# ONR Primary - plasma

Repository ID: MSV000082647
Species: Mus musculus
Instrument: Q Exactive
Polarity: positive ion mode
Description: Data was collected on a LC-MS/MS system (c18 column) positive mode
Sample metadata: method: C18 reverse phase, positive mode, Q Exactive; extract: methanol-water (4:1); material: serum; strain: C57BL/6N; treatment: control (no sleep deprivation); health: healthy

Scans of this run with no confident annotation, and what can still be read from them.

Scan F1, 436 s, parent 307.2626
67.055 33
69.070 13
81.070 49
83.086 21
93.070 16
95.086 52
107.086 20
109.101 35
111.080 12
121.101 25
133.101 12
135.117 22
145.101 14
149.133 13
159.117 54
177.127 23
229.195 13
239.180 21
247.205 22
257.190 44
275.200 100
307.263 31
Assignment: The ion is C20H35O2+.

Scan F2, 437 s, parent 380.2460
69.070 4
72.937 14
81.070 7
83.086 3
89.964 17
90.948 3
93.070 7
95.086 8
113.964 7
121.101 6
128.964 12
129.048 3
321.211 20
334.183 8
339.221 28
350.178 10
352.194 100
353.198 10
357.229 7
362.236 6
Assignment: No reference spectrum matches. No formula scored well. Small ions: 121.101 C9H13+, 95.086 C7H11+, 93.070 C7H9+, 81.070 C6H9+.

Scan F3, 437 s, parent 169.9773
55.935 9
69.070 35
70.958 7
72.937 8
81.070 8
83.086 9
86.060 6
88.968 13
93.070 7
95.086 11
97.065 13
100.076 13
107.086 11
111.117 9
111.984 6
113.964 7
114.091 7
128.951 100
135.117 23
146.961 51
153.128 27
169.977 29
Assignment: Reads as iron adduct ion (FeC4H6N2O2+).
